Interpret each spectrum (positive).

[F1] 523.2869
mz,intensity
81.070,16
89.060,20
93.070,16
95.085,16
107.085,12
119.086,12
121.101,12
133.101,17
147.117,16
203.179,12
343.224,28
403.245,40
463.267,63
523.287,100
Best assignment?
Precursor loses C2H4O2 to 463.267, C6H12O6 to 343.224. Low-mass fragments fit 147.117 C11H15+, 121.101 C9H13+, 119.086 C9H11+, 107.085 C8H11+, 95.085 C7H11+, 93.070 C7H9+, 89.060 C4H9O2+, 81.070 C6H9+. Commonly read as 89.060 (polyethylene glycol unit), though other structures fit. RT 6.2 min.

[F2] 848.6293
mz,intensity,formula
57.034,7,C3H5O+
59.050,100,C3H7O+
87.044,3,
89.060,6,C4H9O2+ from *COC(C)CO
99.080,2,
115.075,6,C6H11O2+
117.091,34,C6H13O2+
133.086,3,
175.133,12,C9H19O3+
233.174,3,
447.347,4,C28H47O4+
What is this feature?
Likely CC(O)COC(C)COC(C)COC(C)COC(C)COC(C)COC(C)COC(C)COC(C)COC(C)COC(C)COC(C)COC(C)COC(C)CO (C42H86O15, [M+NH4]+). Likely class: Organooxygen compounds. (p = 0.78). RT 6.3 min.
Chance of each structure for C42H86O15 [M+NH4]+: CC(O)COC(C)COC(C)COC(C)COC(C)COC(C)COC(C)COC(C)COC(C)COC(C)COC(C)COC(C)COC(C)COC(C)CO (0.78) | other (0.22)

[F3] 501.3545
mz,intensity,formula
57.070,4,C4H9+
69.070,2,C5H9+
71.086,4,C5H11+
73.029,3,C3H5O2+
87.044,4,C4H7O2+
89.060,14,
95.085,2,C7H11+
121.065,2,C8H9O+
133.086,7,
177.113,3,
339.290,4,C21H39O3+ (loss of C8H11NaO2)
441.238,3,
459.248,12,
501.355,100,C29H50NaO5+ (precursor)
Identity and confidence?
Likely formula C29H50O5 ([M+Na]+, ion C29H50NaO5+). Likely class: Prenol lipids. Another ion of the same compound would help confirm this. (p = 0.88). RT 6.3 min.

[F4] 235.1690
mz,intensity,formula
57.070,16,C4H9+ from *C(C)(C)C
123.044,1,C7H7O2+ (loss of C8H16)
179.107,25,C11H15O2+ from *c1cc(C=O)cc(C(C)(C)C)c1O
180.110,1,
235.169,100,C15H23O2+ (precursor)
What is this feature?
Likely 3,5-Ditert-butyl-4-hydroxybenzaldehyde, CC(C)(C)c1cc(C=O)cc(C(C)(C)C)c1O (C15H22O2, [M+H]+). (p = 0.88). RT 6.2 min.
Chance of each structure for C15H22O2 [M+H]+: 3,5-Ditert-butyl-4-hydroxybenzaldehyde, CC(C)(C)c1cc(C=O)cc(C(C)(C)C)c1O (0.88) | 3,5-Di-tert-butylsalicylaldehyde, CC(C)(C)c1cc(C=O)c(O)c(C(C)(C)C)c1 (0.06) | other (0.06)

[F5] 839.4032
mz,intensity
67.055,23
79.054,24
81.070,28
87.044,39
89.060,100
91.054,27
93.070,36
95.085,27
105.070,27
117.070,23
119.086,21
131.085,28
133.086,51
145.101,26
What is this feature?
Low-mass fragments fit 145.101 C11H13+, 131.085 C10H11+, 119.086 C9H11+, 117.070 C9H9+, 105.070 C8H9+, 95.085 C7H11+, 93.070 C7H9+, 91.054 C7H7+, 89.060 C4H9O2+, 87.044 C4H7O2+, 81.070 C6H9+, 79.054 C6H7+, 67.055 C5H7+. Commonly read as 91.054 (benzyl or tropylium), 89.060 (polyethylene glycol unit), though other structures fit. RT 6.2 min.

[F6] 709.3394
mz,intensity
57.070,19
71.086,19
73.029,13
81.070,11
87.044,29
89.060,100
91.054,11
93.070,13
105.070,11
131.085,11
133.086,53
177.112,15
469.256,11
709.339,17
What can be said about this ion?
Formula candidates: C34H54NaO14+ 0.28. Low-mass fragments fit 131.085 C10H11+, 105.070 C8H9+, 93.070 C7H9+, 91.054 C7H7+, 89.060 C4H9O2+, 87.044 C4H7O2+, 81.070 C6H9+, 73.029 C3H5O2+, 71.086 C5H11+, 57.070 C4H9+. Commonly read as 89.060 (polyethylene glycol unit), though other structures fit. RT 6.3 min.

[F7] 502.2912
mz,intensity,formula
57.070,18,C4H9+
71.086,11,C5H11+
87.044,16,C4H7O2+
89.060,53,C4H9O2+
103.039,10,C4H7O3+
120.966,22,
121.065,9,C8H9O+
133.086,26,
195.003,12,C3H9NaO6P+
339.290,31,C21H39O3+ (loss of C2H7NNaO4P)
441.238,27,C21H39NaO6P+ (loss of C2H7NO)
459.248,100,C21H41NaO7P+ (loss of C2H5N)
460.252,10,
502.291,17,C23H46NNaO7P+ (precursor)
Which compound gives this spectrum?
Tentatively the lipid LPE 18:1 (C23H46NO7P, [M+Na]+). (p = 0.58). RT 6.3 min.

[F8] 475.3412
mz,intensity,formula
57.070,21,C4H9+
81.070,10,C6H9+
89.060,17,
95.085,10,C7H11+
109.101,9,C8H13+
121.101,8,C9H13+
133.086,8,
165.091,100,C10H13O2+
203.106,17,C13H15O2+
205.122,22,C13H17O2+
236.149,11,
237.152,14,
238.154,13,
439.321,14,C29H43O3+ (loss of 2 H2O)
What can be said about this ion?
Likely formula C29H46O5 ([M+H]+, ion C29H47O5+). (p = 0.80). RT 6.2 min.

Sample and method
Source: Homo sapiens
MS platform: Q Exactive
Study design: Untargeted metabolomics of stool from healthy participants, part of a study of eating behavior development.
Method: C18 RP-UHPLC, Q Exactive, positive mode
Clinical group: healthy
Material: stool
Extract: ethanol-water (9:1)
Study: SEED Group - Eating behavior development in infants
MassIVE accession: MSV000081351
